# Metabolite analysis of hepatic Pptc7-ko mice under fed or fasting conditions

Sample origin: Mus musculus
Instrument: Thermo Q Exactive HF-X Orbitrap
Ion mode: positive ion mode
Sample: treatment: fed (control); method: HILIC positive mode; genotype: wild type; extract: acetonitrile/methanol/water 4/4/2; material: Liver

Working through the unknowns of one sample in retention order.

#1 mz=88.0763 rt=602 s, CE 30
68.050 : 37 | 70.066 : 999 (C4H8N+ (loss of H2O)) | 88.076 : 683 (precursor)
ID: Ion formula C4H10NO+; adduct and structure open. Estimated probability 0.92.
Structure candidates, most likely first: Diethanolamine, OCCNCCO as [M+H-H2O]+ 28% | 1,2-dimethylaziridin-2-ol, CN1CC1(C)O as [M+H]+ 5% | 2-(1-Aziridinyl)ethanol, OCCN1CC1 as [M+H]+ 4% | none of these 63%

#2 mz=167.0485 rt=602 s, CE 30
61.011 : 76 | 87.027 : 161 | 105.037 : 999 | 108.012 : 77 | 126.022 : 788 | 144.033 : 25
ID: Ion formula C4H11N2O3S+; adduct and structure open. The spectrum may be mixed.

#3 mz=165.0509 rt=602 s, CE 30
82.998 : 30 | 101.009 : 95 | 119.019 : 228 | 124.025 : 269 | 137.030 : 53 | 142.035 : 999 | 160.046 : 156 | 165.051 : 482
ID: Reads as magnesium adduct ion (MgC6H9N2O2+). Estimated probability 0.94.

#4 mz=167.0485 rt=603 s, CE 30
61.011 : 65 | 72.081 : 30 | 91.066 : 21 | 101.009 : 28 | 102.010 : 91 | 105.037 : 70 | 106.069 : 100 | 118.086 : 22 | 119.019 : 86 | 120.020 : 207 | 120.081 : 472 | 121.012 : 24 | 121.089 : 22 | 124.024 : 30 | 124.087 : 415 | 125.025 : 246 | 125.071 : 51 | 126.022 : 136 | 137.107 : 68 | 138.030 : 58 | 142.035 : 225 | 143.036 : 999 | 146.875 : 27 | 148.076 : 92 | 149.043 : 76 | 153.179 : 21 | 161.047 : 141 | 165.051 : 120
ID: Ion formula C4H11N2O3S+; adduct and structure open. A better scan would help confirm this. Much of the strong signal is not assigned to this ion. The spectrum may be mixed.

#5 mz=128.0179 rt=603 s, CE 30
82.066 : 33 | 108.012 : 26 (C2H6NO2S+ (loss of HF)) | 110.008 : 566 (C2H5FNOS+ (loss of H2O)) | 110.992 : 15 | 128.018 : 999 (precursor)
ID: Ion formula probably C2H7FNO2S+. Estimated probability 0.58.
Structure candidates for C2H6FNO2S [M+H]+, most likely first: 2-aminoethanesulfonyl fluoride, NCCS(=O)(=O)F 33% | none of these 67%

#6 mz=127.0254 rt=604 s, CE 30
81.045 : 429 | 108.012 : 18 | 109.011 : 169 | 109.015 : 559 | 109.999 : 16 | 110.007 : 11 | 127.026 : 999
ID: Ion formula C2H8NO3S+; adduct and structure open. What was isolated is the M+1 isotope of that ion.

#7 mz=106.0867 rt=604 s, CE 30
58.066 : 26 | 70.066 : 910 (C4H8N+ (loss of 2 H2O)) | 88.076 : 999 (C4H10NO+ (loss of H2O)) | 106.087 : 719 (precursor)
ID: [M+H]+ of C4H11NO2; best candidate, uncertain: Diethanolamine, OCCNCCO. Class: Organonitrogen compounds. Estimated probability 0.62.
Structure candidates for C4H11NO2 [M+H]+, most likely first: Diethanolamine, OCCNCCO 62% | none of these 38%

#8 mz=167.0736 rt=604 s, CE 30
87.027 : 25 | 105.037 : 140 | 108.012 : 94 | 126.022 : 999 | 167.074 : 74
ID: Ion formula C6H15O3S+; adduct and structure open. A better scan would help confirm this. Much of the strong signal is not assigned to this ion. The spectrum may be mixed.

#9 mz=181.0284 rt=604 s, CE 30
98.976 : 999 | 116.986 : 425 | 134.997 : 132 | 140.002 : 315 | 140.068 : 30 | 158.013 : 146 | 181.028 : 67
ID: Reads as calcium adduct ion (CaC6H9N2O2+). Estimated probability 0.89.

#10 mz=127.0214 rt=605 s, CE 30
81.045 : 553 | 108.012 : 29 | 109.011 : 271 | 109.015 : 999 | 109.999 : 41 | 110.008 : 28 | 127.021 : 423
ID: Low-mass fragments fit 81.045 C4H5N2+. The spectrum may be mixed.

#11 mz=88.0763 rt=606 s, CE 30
58.066 : 31 | 68.050 : 37 | 70.066 : 999 (C4H8N+ (loss of H2O)) | 88.076 : 718 (precursor)
ID: Ion formula C4H10NO+; adduct and structure open. Estimated probability 0.92.
Structure candidates, most likely first: Diethanolamine, OCCNCCO as [M+H-H2O]+ 28% | 1,2-dimethylaziridin-2-ol, CN1CC1(C)O as [M+H]+ 5% | 2-(1-Aziridinyl)ethanol, OCCN1CC1 as [M+H]+ 4% | none of these 63%

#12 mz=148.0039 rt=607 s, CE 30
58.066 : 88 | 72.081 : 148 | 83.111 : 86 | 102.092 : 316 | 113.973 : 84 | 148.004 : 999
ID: Ion formula probably C2H7NNaO3S+.

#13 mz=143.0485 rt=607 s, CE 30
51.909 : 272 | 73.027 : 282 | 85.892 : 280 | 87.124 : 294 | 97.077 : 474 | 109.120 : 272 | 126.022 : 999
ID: Ion formula probably C2H11N2O3S+. Much of the strong signal is not assigned to this ion.

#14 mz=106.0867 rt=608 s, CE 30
58.066 : 55 (C3H8N+ (loss of CH4O2)) | 62.061 : 23 | 70.066 : 928 (C4H8N+ (loss of 2 H2O)) | 88.076 : 999 (C4H10NO+ (loss of H2O)) | 106.087 : 706 (precursor)
ID: Likely Diethanolamine, OCCNCCO or a close isomer (C4H11NO2, [M+H]+). Class: Organonitrogen compounds. Estimated probability 0.87.
Structure candidates for C4H11NO2 [M+H]+, most likely first: Diethanolamine, OCCNCCO 46% | none of these 54%

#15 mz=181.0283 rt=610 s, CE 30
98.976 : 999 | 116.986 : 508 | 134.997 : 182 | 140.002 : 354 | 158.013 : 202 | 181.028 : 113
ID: Reads as calcium adduct ion (CaC6H9N2O2+). Estimated probability 0.89.

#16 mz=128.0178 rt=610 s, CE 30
82.066 : 16 | 108.012 : 12 | 110.008 : 541 (C2H5FNOS+ (loss of H2O)) | 110.992 : 23 (C2H4FO2S+ (loss of NH3)) | 128.018 : 999 (precursor)
ID: Ion formula probably C2H7FNO2S+. Estimated probability 0.58.
Structure candidates for C2H6FNO2S [M+H]+, most likely first: 2-aminoethanesulfonyl fluoride, NCCS(=O)(=O)F 33% | none of these 67%

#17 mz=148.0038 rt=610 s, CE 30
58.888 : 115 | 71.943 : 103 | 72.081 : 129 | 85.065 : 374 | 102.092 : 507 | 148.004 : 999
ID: Ion formula probably C2H7NNaO3S+. A better scan would help confirm this.

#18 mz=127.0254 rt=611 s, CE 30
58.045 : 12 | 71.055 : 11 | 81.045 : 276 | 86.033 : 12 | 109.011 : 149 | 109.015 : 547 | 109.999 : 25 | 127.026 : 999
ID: Ion formula C2H8NO3S+; adduct and structure open. What was isolated is the M+1 isotope of that ion.

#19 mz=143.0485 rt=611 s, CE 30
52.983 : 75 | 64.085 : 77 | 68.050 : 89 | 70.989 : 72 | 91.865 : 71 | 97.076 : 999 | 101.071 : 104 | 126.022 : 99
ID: Ion formula C2H11N2O3S+; adduct and structure open. A better scan would help confirm this.
